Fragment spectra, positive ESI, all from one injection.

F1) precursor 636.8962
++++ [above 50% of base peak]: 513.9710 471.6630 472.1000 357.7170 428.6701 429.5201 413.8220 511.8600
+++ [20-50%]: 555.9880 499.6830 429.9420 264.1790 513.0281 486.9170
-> Reads as inorganic or metal-containing ion. tR 38.3 min.

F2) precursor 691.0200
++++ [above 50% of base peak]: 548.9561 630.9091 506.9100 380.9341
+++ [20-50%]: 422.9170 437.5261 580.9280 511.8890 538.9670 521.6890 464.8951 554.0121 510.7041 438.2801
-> Reads as inorganic or metal-containing ion. tR 38.3 min.

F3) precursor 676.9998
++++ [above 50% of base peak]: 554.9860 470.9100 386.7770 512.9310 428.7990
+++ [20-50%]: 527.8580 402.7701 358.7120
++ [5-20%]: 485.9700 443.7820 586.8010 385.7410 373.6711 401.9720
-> Reads as inorganic or metal-containing ion. tR 38.3 min.

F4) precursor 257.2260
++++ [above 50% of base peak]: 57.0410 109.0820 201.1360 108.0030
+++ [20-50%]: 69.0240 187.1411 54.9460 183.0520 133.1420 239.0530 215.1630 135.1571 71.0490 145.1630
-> No formula scored well. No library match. tR 38.3 min.

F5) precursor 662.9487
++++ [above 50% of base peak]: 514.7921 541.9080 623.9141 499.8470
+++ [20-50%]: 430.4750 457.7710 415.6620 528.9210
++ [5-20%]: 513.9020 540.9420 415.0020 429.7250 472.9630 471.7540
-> Reads as inorganic or metal-containing ion. tR 38.3 min.

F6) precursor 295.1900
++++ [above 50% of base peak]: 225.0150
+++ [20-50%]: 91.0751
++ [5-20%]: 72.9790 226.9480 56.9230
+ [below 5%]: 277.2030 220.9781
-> Reads as siloxane background ion. This scan alone may not settle the call. tR 38.3 min.

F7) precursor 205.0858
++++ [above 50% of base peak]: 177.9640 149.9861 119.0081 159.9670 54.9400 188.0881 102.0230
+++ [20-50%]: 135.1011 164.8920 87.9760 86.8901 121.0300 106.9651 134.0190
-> No formula scored well. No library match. tR 38.3 min.

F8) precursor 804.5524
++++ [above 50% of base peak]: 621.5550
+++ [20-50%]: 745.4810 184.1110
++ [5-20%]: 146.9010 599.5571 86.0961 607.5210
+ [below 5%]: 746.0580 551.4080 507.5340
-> A weak lead: PC O-36:5;O, C44H80NO8P, [M+Na]+. tR 38.3 min.
Assigned peaks: 599.5571: C37H75O5+; 184.1110: C13H14N+; 86.0961: C5H12N+

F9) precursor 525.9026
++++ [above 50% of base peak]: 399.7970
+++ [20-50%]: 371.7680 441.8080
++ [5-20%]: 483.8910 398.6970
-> Reads as inorganic or metal-containing ion. tR 38.3 min.

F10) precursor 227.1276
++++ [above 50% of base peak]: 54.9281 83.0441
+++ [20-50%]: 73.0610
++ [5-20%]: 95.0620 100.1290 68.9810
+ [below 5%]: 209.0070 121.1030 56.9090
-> Composition C12H19O4+; not identified further. This scan alone may not settle the call. Much of the strong signal is not assigned to this ion. tR 38.3 min.

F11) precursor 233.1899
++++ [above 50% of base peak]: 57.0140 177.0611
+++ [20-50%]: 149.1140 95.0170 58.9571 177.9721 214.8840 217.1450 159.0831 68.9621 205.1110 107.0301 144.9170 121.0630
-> Ion formula probably C16H25O+. This scan alone may not settle the call. Much of the strong signal is not assigned to this ion. tR 38.3 min.

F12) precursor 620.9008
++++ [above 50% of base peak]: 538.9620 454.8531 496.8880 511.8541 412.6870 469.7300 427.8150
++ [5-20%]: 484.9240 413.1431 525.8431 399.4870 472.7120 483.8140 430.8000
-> Reads as inorganic or metal-containing ion. tR 38.3 min.

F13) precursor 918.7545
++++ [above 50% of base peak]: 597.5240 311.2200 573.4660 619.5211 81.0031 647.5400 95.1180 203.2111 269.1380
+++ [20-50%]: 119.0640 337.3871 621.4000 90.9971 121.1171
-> Composition C59H100NO6+; not identified further. Much of the strong signal is not assigned to this ion. tR 38.3 min.

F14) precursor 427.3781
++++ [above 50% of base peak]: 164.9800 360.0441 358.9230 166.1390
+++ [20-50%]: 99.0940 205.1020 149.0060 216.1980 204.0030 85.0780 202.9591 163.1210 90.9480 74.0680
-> Composition C26H51O4+; not identified further. This scan alone may not settle the call. Much of the strong signal is not assigned to this ion. tR 38.3 min.

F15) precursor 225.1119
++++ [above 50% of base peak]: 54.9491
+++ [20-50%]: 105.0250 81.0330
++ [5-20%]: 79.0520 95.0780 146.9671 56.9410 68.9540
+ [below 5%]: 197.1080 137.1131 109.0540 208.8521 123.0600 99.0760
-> Composition C12H17O4+; not identified further. This scan alone may not settle the call. tR 38.3 min.

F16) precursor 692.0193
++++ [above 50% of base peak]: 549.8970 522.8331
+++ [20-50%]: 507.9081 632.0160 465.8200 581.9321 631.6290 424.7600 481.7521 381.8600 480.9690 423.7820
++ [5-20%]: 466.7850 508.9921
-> Reads as inorganic or metal-containing ion. tR 38.3 min.

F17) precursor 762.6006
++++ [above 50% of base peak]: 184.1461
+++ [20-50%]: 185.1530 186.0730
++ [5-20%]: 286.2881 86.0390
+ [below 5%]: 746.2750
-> Ion formula probably C42H85NO8P+. tR 38.3 min.
Assigned peaks: 185.1530: C11H21O2+

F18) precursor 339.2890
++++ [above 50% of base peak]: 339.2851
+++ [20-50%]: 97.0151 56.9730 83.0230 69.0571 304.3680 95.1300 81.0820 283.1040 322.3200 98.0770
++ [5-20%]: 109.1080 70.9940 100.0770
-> No formula scored well. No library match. tR 38.3 min.

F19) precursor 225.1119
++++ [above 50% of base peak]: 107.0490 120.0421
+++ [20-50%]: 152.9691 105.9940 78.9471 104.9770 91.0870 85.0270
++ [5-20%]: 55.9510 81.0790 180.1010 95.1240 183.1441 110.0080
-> Ion formula probably C12H17O4+. Much of the strong signal is not assigned to this ion. tR 38.3 min.

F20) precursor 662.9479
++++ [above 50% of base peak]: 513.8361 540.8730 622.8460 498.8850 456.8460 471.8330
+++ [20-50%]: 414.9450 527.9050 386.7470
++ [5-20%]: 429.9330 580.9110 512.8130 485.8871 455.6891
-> Reads as inorganic or metal-containing ion. tR 38.3 min.

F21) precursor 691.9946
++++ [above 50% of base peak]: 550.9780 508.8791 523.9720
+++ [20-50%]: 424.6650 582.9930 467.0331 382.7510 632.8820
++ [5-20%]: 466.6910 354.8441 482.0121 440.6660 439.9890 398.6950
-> Reads as inorganic or metal-containing ion. tR 38.3 min.

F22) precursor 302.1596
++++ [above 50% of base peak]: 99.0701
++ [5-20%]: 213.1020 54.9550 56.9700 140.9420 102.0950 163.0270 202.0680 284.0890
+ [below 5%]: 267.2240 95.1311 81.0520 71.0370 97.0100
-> Ion formula probably C14H24NO6+. This scan alone may not settle the call. Much of the strong signal is not assigned to this ion. tR 38.3 min.

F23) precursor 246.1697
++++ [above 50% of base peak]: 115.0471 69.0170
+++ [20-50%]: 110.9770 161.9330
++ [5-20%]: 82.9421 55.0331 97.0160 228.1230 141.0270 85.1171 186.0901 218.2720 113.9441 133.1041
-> Ion formula probably C12H24NO4+. This scan alone may not settle the call. Much of the strong signal is not assigned to this ion. tR 38.3 min.

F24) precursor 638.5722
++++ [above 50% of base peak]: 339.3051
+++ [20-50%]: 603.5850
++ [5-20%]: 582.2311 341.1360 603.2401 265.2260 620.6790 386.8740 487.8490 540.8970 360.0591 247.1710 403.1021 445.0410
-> Ion formula probably C39H76NO5+. tR 38.3 min.

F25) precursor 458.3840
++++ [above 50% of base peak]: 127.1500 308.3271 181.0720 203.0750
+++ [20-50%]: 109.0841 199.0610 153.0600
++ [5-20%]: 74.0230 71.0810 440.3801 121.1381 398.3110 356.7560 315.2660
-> No formula scored well. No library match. tR 38.3 min.

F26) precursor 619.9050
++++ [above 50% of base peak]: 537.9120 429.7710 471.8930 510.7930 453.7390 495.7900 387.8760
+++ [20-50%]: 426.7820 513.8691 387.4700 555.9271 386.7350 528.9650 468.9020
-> Reads as inorganic or metal-containing ion. tR 38.3 min.

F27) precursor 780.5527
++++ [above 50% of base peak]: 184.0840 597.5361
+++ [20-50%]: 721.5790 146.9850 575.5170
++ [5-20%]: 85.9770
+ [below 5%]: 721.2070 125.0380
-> Ion formula probably C42H80NNaO8P+. Another ion of the same compound would help confirm this. tR 38.3 min.
Assigned peaks: 597.5361: C37H74O3P+; 575.5170: C41H67O+

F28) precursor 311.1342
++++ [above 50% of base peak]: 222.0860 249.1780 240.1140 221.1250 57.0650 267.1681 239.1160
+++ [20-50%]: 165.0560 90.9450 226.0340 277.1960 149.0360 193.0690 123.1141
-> Reads as siloxane background ion. This scan alone may not settle the call. tR 38.4 min.

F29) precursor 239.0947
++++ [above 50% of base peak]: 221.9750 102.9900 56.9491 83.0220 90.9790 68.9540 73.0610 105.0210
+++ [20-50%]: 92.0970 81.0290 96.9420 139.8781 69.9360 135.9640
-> No formula scored well. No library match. tR 38.3 min.

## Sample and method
Organism: Homo sapiens
Instrument: Orbitrap Eclipse
Preparation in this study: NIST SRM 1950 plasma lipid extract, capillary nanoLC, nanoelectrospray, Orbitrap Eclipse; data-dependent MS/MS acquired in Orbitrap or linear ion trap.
Run details: material: plasma (NIST SRM 1950 reference material); method: MS/MS in quadrupole linear ion trap
Data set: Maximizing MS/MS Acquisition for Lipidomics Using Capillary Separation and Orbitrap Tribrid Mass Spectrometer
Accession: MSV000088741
